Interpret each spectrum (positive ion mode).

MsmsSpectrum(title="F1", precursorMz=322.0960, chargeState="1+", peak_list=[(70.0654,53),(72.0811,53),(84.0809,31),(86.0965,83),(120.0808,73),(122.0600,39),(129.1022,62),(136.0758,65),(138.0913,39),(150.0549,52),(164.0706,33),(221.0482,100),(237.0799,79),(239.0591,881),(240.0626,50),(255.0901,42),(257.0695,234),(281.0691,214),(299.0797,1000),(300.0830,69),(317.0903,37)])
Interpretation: Fragments with one fitting formula: 136.0758 C8H10NO+, 120.0808 C8H10N+, 86.0965 C5H12N+, 72.0811 C4H10N+, 70.0654 C4H8N+. Eluted at 2.7 min.

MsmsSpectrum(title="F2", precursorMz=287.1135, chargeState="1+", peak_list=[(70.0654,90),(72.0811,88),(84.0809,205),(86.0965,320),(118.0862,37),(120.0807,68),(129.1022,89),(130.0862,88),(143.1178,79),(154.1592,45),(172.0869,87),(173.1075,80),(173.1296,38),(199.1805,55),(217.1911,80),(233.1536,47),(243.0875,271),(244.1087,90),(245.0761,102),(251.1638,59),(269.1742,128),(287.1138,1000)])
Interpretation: Ion formula C14H15N4O3+; adduct and structure open. Eluted at 2.7 min.

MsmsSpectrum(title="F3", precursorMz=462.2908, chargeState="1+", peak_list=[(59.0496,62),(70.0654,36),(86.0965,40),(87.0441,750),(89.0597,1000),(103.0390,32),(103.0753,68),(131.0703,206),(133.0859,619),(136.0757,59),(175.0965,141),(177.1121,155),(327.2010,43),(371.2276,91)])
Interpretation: Tentatively OCCOCCOCCOCCOCCOCCOCCOCCOCCOCO or a related isomer (C19H40O11, [M+NH4]+). Eluted at 2.6 min.
Assigned peaks: 371.2276 C16H35O9+; 327.2010 C14H31O8+; 177.1121 C8H17O4+; 175.0965 C8H15O4+; 131.0703 C6H11O3+; 103.0753 C5H11O2+; 89.0597 C4H9O2+; 87.0441 C4H7O2+; 59.0496 C3H7O+

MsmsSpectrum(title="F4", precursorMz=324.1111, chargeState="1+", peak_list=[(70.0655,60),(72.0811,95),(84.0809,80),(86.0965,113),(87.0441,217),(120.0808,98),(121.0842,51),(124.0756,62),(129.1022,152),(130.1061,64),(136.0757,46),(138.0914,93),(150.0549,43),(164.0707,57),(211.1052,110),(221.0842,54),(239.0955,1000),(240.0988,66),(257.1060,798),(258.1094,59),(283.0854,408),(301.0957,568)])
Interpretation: Best ion formula, uncertain: C15H19ClN3O3+. This scan alone may not settle the call. Eluted at 2.6 min.
Assigned peaks: 283.0854 C13H16ClN2O3+; 257.1060 C12H18ClN2O2+; 239.0955 C12H16ClN2O+; 221.0842 C12H14ClN2+; 164.0707 C9H10NO2+; 150.0549 C8H8NO2+; 138.0914 C8H12NO+; 136.0757 C8H10NO+; 129.1022 C6H13N2O+; 124.0756 C7H10NO+; 120.0808 C8H10N+; 87.0441 C4H7O2+; 86.0965 C5H12N+; 84.0809 C5H10N+; 72.0811 C4H10N+; 70.0655 C4H8N+

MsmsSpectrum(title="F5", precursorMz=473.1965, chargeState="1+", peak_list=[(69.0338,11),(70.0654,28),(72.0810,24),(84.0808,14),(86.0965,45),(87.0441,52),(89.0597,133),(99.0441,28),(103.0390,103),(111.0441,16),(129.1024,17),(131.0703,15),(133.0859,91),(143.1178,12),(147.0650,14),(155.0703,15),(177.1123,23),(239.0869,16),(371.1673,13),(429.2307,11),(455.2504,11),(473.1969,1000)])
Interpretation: Formula candidates: C17H33N2O13+ 0.37. Fragments with one fitting formula: 155.0703 C8H11O3+, 129.1024 C6H13N2O+, 111.0441 C6H7O2+, 103.0390 C4H7O3+, 99.0441 C5H7O2+, 89.0597 C4H9O2+, 87.0441 C4H7O2+, 86.0965 C5H12N+, 84.0808 C5H10N+, 72.0810 C4H10N+, 70.0654 C4H8N+, 69.0338 C4H5O+. Often a marker: 89.0597 (polyethylene glycol unit), 86.0965 (leucine or isoleucine immonium), 70.0654 (proline immonium); isomers are possible. Eluted at 2.5 min.

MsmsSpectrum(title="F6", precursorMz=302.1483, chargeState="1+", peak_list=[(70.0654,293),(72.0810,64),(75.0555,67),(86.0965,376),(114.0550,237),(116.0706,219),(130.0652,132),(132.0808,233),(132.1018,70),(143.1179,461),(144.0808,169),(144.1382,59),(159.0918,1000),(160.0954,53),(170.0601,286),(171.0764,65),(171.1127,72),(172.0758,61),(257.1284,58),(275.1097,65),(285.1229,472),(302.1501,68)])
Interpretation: [M+H]+ of C16H19N3O3; probably trp-pro, NC(Cc1c[nH]c2ccccc12)C(=O)N1CCCC1C(=O)O or a near isomer. Class: Carboxylic acids and derivatives. Eluted at 2.5 min.
Structure candidates for C16H19N3O3 [M+H]+, most likely first: trp-pro, NC(Cc1c[nH]c2ccccc12)C(=O)N1CCCC1C(=O)O 0.78; none of these 0.22
Assigned peaks: 302.1501 precursor; 285.1229 C16H17N2O3+; 257.1284 C15H17N2O2+; 172.0758 C11H10NO+; 171.1127 C8H15N2O2+; 171.0764 C7H11N2O3+; 170.0601 C11H8NO+; 159.0918 C10H11N2+; 144.0808 C10H10N+; 143.1179 C7H15N2O+; 132.1018 C6H14NO2+; 132.0808 C9H10N+; 130.0652 C9H8N+; 116.0706 C5H10NO2+; 114.0550 C5H8NO2+; 86.0965 C5H12N+; 75.0555 C2H7N2O+; 72.0810 C4H10N+; 70.0654 C4H8N+

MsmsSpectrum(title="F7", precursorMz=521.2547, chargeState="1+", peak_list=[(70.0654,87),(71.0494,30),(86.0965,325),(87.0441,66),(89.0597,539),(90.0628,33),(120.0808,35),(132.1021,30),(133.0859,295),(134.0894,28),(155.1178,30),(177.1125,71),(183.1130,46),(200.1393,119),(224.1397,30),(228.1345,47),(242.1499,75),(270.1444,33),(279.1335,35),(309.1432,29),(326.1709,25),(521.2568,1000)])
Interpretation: Fragments with one fitting formula: 132.1021 C6H14NO2+, 120.0808 C8H10N+, 89.0597 C4H9O2+, 87.0441 C4H7O2+, 86.0965 C5H12N+, 71.0494 C4H7O+, 70.0654 C4H8N+. Often a marker: 89.0597 (polyethylene glycol unit), 86.0965 (leucine or isoleucine immonium), 70.0654 (proline immonium); isomers are possible. Eluted at 2.7 min.

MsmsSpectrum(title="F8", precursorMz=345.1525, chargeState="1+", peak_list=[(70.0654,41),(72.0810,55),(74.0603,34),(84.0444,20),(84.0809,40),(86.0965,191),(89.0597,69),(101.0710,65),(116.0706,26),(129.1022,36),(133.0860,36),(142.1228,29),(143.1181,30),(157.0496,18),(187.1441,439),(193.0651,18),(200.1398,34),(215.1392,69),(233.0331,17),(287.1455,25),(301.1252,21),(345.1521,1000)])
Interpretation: Fragments with one fitting formula: 143.1181 C7H15N2O+, 142.1228 C8H16NO+, 116.0706 C5H10NO2+, 101.0710 C4H9N2O+, 89.0597 C4H9O2+, 86.0965 C5H12N+, 84.0809 C5H10N+, 74.0603 C3H8NO+, 72.0810 C4H10N+, 70.0654 C4H8N+. Often a marker: 89.0597 (polyethylene glycol unit), 86.0965 (leucine or isoleucine immonium); isomers are possible. Eluted at 2.5 min.

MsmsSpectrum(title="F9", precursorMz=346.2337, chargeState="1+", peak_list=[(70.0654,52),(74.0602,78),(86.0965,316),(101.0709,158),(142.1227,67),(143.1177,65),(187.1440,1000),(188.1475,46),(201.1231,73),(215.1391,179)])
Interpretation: Tentatively Thr-Leu-Ile, CCC(C)C(NC(=O)C(CC(C)C)NC(=O)C(N)C(C)O)C(=O)O or a related isomer (C16H31N3O5, [M+H]+). Class: Polypeptides. Eluted at 2.6 min.
Structure candidates for C16H31N3O5 [M+H]+, most likely first: Thr-Ile-Ile, CCC(C)C(NC(=O)C(NC(=O)C(N)C(C)O)C(C)CC)C(=O)O 0.13; Thr-Ile-Leu, CCC(C)C(NC(=O)C(N)C(C)O)C(=O)NC(CC(C)C)C(=O)O 0.07; Thr-Leu-Ile, CCC(C)C(NC(=O)C(CC(C)C)NC(=O)C(N)C(C)O)C(=O)O 0.05; none of these 0.75
Assigned peaks: 215.1391 C10H19N2O3+; 201.1231 C9H17N2O3+; 187.1440 C9H19N2O2+; 143.1177 C7H15N2O+; 142.1227 C8H16NO+; 101.0709 C4H9N2O+; 86.0965 C5H12N+; 74.0602 C3H8NO+; 70.0654 C4H8N+

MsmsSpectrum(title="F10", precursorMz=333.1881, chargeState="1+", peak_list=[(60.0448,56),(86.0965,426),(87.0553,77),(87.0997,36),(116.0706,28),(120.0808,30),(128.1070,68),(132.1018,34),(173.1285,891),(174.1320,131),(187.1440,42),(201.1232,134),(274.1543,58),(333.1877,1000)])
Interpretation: Fragments with one fitting formula: 128.1070 C7H14NO+, 87.0553 C3H7N2O+, 86.0965 C5H12N+, 60.0448 C2H6NO+. Often a marker: 86.0965 (leucine or isoleucine immonium); isomers are possible. Eluted at 2.7 min.

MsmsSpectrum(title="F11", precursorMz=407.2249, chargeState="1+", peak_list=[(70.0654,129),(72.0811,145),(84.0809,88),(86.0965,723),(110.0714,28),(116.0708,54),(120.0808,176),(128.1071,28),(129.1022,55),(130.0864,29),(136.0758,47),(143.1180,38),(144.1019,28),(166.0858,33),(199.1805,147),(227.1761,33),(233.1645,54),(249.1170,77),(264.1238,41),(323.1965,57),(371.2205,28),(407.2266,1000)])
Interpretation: C18H32N4NaO5+; most likely C18H32N4O5 as [M+Na]+. No structure assigned. Another ion of the same compound would help confirm this. Eluted at 2.7 min.
Assigned peaks: 407.2266 precursor; 323.1965 C17H27N2O4+; 264.1238 C14H18NO4+; 249.1170 C6H18N4NaO5+; 233.1645 C14H21N2O+; 199.1805 C11H23N2O+; 166.0858 C9H12NO2+; 143.1180 C7H15N2O+; 136.0758 C8H10NO+; 130.0864 C6H12NO2+; 129.1022 C6H13N2O+; 120.0808 C8H10N+; 116.0708 C5H10NO2+; 86.0965 C5H12N+; 84.0809 C5H10N+; 72.0811 C4H10N+; 70.0654 C4H8N+

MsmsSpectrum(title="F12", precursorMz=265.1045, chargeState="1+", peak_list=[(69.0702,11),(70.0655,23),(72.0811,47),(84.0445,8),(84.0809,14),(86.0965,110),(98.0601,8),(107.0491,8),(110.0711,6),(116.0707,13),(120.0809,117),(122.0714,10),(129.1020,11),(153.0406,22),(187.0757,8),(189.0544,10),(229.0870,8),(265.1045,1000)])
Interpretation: Fragments with one fitting formula: 120.0809 C8H10N+, 116.0707 C5H10NO2+, 110.0711 C5H8N3+, 98.0601 C5H8NO+, 86.0965 C5H12N+, 84.0809 C5H10N+, 84.0445 C4H6NO+, 72.0811 C4H10N+, 70.0655 C4H8N+, 69.0702 C5H9+. Often a marker: 120.0809 (phenylalanine immonium), 86.0965 (leucine or isoleucine immonium), 70.0655 (proline immonium); isomers are possible. Eluted at 2.7 min.

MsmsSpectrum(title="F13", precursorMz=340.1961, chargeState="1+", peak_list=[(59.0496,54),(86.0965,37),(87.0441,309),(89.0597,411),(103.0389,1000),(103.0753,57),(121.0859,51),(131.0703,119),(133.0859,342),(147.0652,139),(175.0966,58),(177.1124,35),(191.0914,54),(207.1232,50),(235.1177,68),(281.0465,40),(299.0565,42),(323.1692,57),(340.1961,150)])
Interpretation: Tentatively 1,4,7,10,13,16,19-heptaoxacyclohenicosan-2-one, O=C1COCCOCCOCCOCCOCCOCCO1 (C14H26O8, [M+NH4]+). Eluted at 2.5 min.
Structure candidates for C14H26O8 [M+NH4]+, most likely first: 1,4,7,10,13,16,19-heptaoxacyclohenicosan-2-one, O=C1COCCOCCOCCOCCOCCOCCO1 0.64; none of these 0.36
Assigned peaks: 340.1961 precursor; 323.1692 C14H27O8+; 235.1177 C10H19O6+; 207.1232 C9H19O5+; 191.0914 C8H15O5+; 175.0966 C8H15O4+; 147.0652 C6H11O4+; 131.0703 C6H11O3+; 121.0859 C5H13O3+; 103.0753 C5H11O2+; 103.0389 C4H7O3+; 89.0597 C4H9O2+; 87.0441 C4H7O2+; 59.0496 C3H7O+

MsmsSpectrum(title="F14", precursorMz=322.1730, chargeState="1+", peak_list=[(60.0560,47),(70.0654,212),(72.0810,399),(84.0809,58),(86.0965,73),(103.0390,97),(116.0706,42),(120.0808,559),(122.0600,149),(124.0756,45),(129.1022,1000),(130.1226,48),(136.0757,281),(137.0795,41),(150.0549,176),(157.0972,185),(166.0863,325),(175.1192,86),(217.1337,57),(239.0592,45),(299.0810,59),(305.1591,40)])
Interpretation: Tentatively Val-Gly-Phe, CC(C)C(N)C(=O)NCC(=O)NC(Cc1ccccc1)C(=O)O or a related isomer (C16H23N3O4, [M+H]+). Class: Polypeptides. Eluted at 2.6 min.
Structure candidates for C16H23N3O4 [M+H]+, most likely first: Val-Gly-Phe, CC(C)C(N)C(=O)NCC(=O)NC(Cc1ccccc1)C(=O)O 0.64; none of these 0.36
Assigned peaks: 217.1337 C13H17N2O+; 166.0863 C9H12NO2+; 157.0972 C7H13N2O2+; 150.0549 C8H8NO2+; 136.0757 C8H10NO+; 130.1226 C7H16NO+; 129.1022 C6H13N2O+; 124.0756 C7H10NO+; 122.0600 C7H8NO+; 120.0808 C8H10N+; 116.0706 C5H10NO2+; 103.0390 C4H7O3+; 86.0965 C5H12N+; 84.0809 C5H10N+; 72.0810 C4H10N+; 70.0654 C4H8N+

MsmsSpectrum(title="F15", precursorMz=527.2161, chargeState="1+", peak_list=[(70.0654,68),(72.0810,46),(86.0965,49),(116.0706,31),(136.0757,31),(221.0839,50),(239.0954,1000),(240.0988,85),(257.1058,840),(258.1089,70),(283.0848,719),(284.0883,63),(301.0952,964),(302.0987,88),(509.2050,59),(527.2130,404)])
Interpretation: Formula candidates: C23H35N4O8S+ 0.16. Fragments with one fitting formula: 70.0654 C4H8N+. Eluted at 2.6 min.

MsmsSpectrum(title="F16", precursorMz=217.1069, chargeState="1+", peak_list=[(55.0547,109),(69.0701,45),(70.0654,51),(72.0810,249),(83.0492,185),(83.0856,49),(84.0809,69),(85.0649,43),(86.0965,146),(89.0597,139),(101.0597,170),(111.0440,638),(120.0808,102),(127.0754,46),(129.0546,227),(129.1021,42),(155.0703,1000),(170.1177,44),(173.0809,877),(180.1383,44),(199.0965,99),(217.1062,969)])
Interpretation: Precursor loses C6H10O5 to 55.0547. Fragments with one fitting formula: 120.0808 C8H10N+, 89.0597 C4H9O2+, 86.0965 C5H12N+, 84.0809 C5H10N+, 83.0492 C5H7O+, 72.0810 C4H10N+, 70.0654 C4H8N+, 55.0547 C4H7+. Eluted at 2.6 min.

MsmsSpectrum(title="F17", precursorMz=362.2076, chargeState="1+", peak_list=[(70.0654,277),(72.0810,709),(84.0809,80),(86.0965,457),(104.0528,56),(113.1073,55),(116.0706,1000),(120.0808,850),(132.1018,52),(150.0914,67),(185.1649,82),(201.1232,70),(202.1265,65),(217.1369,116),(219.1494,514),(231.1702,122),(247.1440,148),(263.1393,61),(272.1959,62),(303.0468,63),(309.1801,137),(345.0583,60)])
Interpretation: Tentatively Val-Phe-Pro, CC(C)C(N)C(=O)NC(Cc1ccccc1)C(=O)N1CCCC1C(=O)O or a related isomer (C19H27N3O4, [M+H]+). Class: Carboxylic acids and derivatives. Eluted at 2.6 min.
Structure candidates for C19H27N3O4 [M+H]+, most likely first: Val-Phe-Pro, CC(C)C(N)C(=O)NC(Cc1ccccc1)C(=O)N1CCCC1C(=O)O 0.43; none of these 0.57
Assigned peaks: 309.1801 C16H25N2O4+; 263.1393 C14H19N2O3+; 247.1440 C14H19N2O2+; 231.1702 C11H23N2O3+; 219.1494 C13H19N2O+; 201.1232 C9H17N2O3+; 185.1649 C10H21N2O+; 150.0914 C9H12NO+; 132.1018 C6H14NO2+; 120.0808 C8H10N+; 116.0706 C5H10NO2+; 113.1073 C6H13N2+; 86.0965 C5H12N+; 84.0809 C5H10N+; 72.0810 C4H10N+; 70.0654 C4H8N+

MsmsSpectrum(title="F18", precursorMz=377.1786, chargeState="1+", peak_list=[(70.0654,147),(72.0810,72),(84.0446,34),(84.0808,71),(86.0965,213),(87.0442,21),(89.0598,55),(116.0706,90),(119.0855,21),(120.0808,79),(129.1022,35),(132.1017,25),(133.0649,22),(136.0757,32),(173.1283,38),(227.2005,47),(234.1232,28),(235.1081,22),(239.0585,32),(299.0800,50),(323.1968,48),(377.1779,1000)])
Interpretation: Fragments with one fitting formula: 136.0757 C8H10NO+, 120.0808 C8H10N+, 119.0855 C9H11+, 116.0706 C5H10NO2+, 89.0598 C4H9O2+, 87.0442 C4H7O2+, 86.0965 C5H12N+, 84.0808 C5H10N+, 84.0446 C4H6NO+, 72.0810 C4H10N+, 70.0654 C4H8N+. Often a marker: 120.0808 (phenylalanine immonium), 89.0598 (polyethylene glycol unit), 86.0965 (leucine or isoleucine immonium); isomers are possible. Eluted at 2.6 min.

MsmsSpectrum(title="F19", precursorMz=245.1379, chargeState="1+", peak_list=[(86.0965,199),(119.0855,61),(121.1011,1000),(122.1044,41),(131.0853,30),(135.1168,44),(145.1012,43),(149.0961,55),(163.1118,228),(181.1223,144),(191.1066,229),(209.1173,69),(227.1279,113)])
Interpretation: Precursor loses H2O to 227.1279, 3 H2O to 191.1066, CH2O2 + H2O to 181.1223. Fragments with one fitting formula: 121.1011 C9H13+, 86.0965 C5H12N+. Often a marker: 86.0965 (leucine or isoleucine immonium); isomers are possible. Eluted at 2.6 min.

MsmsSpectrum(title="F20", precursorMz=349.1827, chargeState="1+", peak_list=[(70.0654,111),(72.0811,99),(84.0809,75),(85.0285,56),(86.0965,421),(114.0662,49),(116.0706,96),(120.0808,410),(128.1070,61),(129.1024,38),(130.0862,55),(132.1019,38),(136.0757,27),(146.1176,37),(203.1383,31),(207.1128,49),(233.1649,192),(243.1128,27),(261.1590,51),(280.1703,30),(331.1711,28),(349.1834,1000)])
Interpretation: Fragments with one fitting formula: 146.1176 C7H16NO2+, 129.1024 C6H13N2O+, 128.1070 C7H14NO+, 120.0808 C8H10N+, 116.0706 C5H10NO2+, 86.0965 C5H12N+, 85.0285 C4H5O2+, 84.0809 C5H10N+, 72.0811 C4H10N+, 70.0654 C4H8N+. Often a marker: 120.0808 (phenylalanine immonium), 86.0965 (leucine or isoleucine immonium), 84.0809 (lysine or pipecolate immonium); isomers are possible. Eluted at 2.5 min.

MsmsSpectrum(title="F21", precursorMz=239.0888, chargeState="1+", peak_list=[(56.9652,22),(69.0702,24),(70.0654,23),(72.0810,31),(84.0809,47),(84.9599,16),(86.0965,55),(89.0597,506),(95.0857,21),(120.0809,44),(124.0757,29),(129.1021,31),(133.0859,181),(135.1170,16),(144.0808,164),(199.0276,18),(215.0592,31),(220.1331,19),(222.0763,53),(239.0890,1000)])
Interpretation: Fragments with one fitting formula: 144.0808 C10H10N+, 120.0809 C8H10N+, 89.0597 C4H9O2+, 86.0965 C5H12N+, 84.0809 C5H10N+, 72.0810 C4H10N+. Often a marker: 89.0597 (polyethylene glycol unit); isomers are possible. Eluted at 2.6 min.

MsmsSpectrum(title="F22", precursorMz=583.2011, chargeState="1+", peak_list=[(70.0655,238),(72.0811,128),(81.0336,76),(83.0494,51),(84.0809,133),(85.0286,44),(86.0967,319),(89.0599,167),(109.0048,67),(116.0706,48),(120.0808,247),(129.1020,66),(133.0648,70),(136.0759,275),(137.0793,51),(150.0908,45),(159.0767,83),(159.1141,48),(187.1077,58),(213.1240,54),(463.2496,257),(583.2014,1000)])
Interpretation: Best ion formula, uncertain: C23H36KN4O11+. Another ion of the same compound would help confirm this. Eluted at 2.5 min.
Assigned peaks: 583.2014 precursor; 187.1077 C8H15N2O3+; 159.0767 C6H11N2O3+; 150.0908 C9H12NO+; 136.0759 C8H10NO+; 133.0648 C9H9O+; 129.1020 C6H13N2O+; 120.0808 C8H10N+; 116.0706 C5H10NO2+; 109.0048 C4H6KO+; 89.0599 C4H9O2+; 86.0967 C5H12N+; 85.0286 C4H5O2+; 84.0809 C5H10N+; 83.0494 C5H7O+; 81.0336 C5H5O+; 72.0811 C4H10N+; 70.0655 C4H8N+

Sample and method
Species: Homo sapiens
Instrument: Q Exactive
Study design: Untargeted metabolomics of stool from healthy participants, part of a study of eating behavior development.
Clinical group: healthy
Method: C18 RP-UHPLC, Q Exactive, positive mode
Extract: ethanol-water (9:1)
Material: stool
Project: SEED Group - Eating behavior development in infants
